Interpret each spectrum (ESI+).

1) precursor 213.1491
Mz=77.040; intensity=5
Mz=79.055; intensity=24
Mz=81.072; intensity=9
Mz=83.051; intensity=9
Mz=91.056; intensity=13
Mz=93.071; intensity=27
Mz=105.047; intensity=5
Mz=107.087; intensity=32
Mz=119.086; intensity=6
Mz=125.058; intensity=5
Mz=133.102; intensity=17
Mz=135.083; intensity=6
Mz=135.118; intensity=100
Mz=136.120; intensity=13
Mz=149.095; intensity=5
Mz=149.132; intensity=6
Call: Tentative composition C12H21O3+. A better scan would help confirm this. Confidence 0.87. Observed at 4.0 min.
Possible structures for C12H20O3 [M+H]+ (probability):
Dihydrojasmonic Acid, CCCCCC1C(=O)CCC1CC(=O)O, p=0.15
not listed, p=0.85
Peak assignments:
77.040: C6H5+
79.055: C6H7+
91.056: C7H7+
93.071: C7H9+
107.087: C8H11+
119.086: C9H11+ loss of C3H10O3
133.102: C10H13+ loss of C2H8O3
135.118: C10H15+ loss of C2H6O3
149.132: C11H17+ loss of CH2O2 + H2O

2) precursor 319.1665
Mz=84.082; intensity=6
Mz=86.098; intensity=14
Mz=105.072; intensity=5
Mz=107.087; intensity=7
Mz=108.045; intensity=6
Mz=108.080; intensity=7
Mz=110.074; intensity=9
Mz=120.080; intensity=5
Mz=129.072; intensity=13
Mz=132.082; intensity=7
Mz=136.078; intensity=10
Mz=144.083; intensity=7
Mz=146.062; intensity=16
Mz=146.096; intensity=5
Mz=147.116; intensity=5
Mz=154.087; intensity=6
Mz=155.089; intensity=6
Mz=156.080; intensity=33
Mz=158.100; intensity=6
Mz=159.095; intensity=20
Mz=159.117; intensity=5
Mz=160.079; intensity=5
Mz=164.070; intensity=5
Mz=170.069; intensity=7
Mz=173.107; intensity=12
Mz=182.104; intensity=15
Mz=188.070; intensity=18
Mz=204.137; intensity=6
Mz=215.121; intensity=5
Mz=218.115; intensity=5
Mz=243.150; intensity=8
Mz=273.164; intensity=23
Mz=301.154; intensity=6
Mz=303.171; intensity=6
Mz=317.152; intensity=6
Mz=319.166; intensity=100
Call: Likely formula C17H22N2O4 ([M+H]+, ion C17H23N2O4+). Confidence 0.75. Observed at 4.1 min.
Possible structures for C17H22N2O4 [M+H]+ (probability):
2-(6-hydroxyhexanoylamino)-3-(1H-indol-3-yl)propanoic acid, O=C(CCCCCO)NC(Cc1c[nH]c2ccccc12)C(=O)O, p=0.16
3-(1H-indol-3-yl)-2-(5-methoxypentanoylamino)propanoic acid, COCCCCC(=O)NC(Cc1c[nH]c2ccccc12)C(=O)O, p=0.08
Cn1cc(CC(NC(=O)OC(C)(C)C)C(=O)O)c2ccccc21, p=0.05
3-(1H-indol-3-yl)-2-(4-methoxypentanoylamino)propanoic acid, COC(C)CCC(=O)NC(Cc1c[nH]c2ccccc12)C(=O)O, p=0.05
not listed, p=0.66
Peak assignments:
84.082: C5H10N+
86.098: C5H12N+
107.087: C8H11+
108.045: C6H6NO+
108.080: C7H10N+
120.080: C8H10N+
129.072: C10H9+
132.082: C9H10N+
136.078: C8H10NO+
144.083: C10H10N+
146.062: C9H8NO+
146.096: C10H12N+
154.087: C8H12NO2+
156.080: C11H10N+
159.117: C12H15+
173.107: C11H13N2+
188.070: C11H10NO2+
215.121: C13H15N2O+
243.150: C15H19N2O+ loss of C2H4O3
273.164: C16H21N2O2+ loss of CH2O2
301.154: C17H21N2O3+ loss of H2O
319.166: precursor

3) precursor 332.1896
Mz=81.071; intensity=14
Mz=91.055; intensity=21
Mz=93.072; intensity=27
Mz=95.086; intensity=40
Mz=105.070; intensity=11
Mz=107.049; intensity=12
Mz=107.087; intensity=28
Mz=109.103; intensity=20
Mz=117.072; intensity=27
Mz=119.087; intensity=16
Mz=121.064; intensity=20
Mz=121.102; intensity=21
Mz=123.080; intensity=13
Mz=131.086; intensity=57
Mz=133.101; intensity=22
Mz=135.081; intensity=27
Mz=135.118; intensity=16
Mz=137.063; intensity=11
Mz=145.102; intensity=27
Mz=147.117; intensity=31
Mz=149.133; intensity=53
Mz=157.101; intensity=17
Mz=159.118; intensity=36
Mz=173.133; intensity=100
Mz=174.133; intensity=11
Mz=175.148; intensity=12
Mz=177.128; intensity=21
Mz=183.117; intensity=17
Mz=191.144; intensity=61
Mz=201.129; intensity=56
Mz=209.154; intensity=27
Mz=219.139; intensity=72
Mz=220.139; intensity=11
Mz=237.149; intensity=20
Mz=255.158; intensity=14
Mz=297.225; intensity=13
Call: Tentative composition C16H30NO4S+. A better scan would help confirm this. Confidence 0.86. Observed at 4.9 min.
Peak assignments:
81.071: C6H9+
91.055: C7H7+
93.072: C7H9+
95.086: C7H11+
105.070: C8H9+
107.049: C7H7O+
107.087: C8H11+
109.103: C8H13+
117.072: C9H9+
119.087: C9H11+
121.102: C9H13+
123.080: C8H11O+
131.086: C10H11+
133.101: C10H13+
135.081: C9H11O+
135.118: C10H15+
137.063: C5H13O2S+
145.102: C11H13+
147.117: C11H15+
149.133: C11H17+
157.101: C12H13+
159.118: C12H15+
173.133: C13H17+
174.133: C9H20NS+
175.148: C13H19+
177.128: C12H17O+
183.117: C14H15+
191.144: C13H19O+
201.129: C14H17O+
209.154: C13H21O2+
219.139: C14H19O2+
220.139: C10H22NO2S+
237.149: C14H21O3+ loss of C2H9NOS
255.158: C14H23O4+ loss of C2H7NS

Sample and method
Organism or sample type: Rattus norvegicus
MS platform: impact
Material: cecal content
Method: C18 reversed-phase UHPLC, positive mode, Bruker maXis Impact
